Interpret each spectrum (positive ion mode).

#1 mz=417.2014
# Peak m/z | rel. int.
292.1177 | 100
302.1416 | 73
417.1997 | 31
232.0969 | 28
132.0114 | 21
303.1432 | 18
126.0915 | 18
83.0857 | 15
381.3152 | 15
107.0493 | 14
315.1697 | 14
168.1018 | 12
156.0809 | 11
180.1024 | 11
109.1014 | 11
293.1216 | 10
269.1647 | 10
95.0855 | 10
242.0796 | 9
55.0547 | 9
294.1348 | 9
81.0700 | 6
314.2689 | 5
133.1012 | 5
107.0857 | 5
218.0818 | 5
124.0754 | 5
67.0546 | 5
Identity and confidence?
By mass alone: 156.0809 C11H10N+, 133.1012 C10H13+, 126.0915 C7H12NO+, 109.1014 C8H13+, 107.0493 C7H7O+, 95.0855 C7H11+, 83.0857 C6H11+, 81.0700 C6H9+, 55.0547 C4H7+. Formula candidates: C22H29N2O6+ 0.41. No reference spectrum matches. It comes off at 264 s.

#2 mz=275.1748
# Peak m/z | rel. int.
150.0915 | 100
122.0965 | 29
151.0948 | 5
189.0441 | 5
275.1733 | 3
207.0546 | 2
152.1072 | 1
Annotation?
Best ion formula, uncertain: C16H23N2O2+. Another ion of the same compound would help confirm this. (p = 0.60). It comes off at 264 s.
Peak formulas, by exact mass: 122.0965 = C8H12N+ loss of C8H11NO2; 150.0915 = C9H12NO+ loss of C7H11NO; 275.1733 = C16H23N2O2+ precursor

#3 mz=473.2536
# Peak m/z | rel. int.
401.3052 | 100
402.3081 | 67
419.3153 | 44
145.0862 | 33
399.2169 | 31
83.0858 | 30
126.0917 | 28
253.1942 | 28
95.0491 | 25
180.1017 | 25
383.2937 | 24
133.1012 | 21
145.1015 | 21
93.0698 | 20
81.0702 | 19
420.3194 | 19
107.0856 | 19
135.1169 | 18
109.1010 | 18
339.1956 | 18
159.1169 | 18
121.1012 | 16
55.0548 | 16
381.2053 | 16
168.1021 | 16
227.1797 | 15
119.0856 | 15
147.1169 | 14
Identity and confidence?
By mass alone: 159.1169 C12H15+, 147.1169 C11H15+, 145.1015 C11H13+, 145.0862 C7H13O3+, 135.1169 C10H15+, 133.1012 C10H13+, 126.0917 C7H12NO+, 121.1012 C9H13+, 119.0856 C9H11+, 109.1010 C8H13+, 107.0856 C8H11+, 95.0491 C6H7O+, 93.0698 C7H9+, 83.0858 C6H11+, 81.0702 C6H9+, 55.0548 C4H7+. No confident formula. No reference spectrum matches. It comes off at 265 s.

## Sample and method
Source: Homo sapiens
Mass spectrometer: Q Exactive
Study design: Human stool samples were stored either dry or in buffer to optimise fecal metabolomics sample handling. Paired samples from the same specimens were compared between the two storage conditions, alongside blanks, washes and standard mixes.
Preparation in this study: Fecal samples (200 mg in 1 ml) extracted and analysed by C18 reversed-phase UHPLC on a Thermo Q Exactive in positive mode.
Material: stool
Method: C18 RP UHPLC positive, Q Exactive
Treatment: stored dry (no buffer)
Dataset: Neurogerm Core buffer-stored samples.
Tags: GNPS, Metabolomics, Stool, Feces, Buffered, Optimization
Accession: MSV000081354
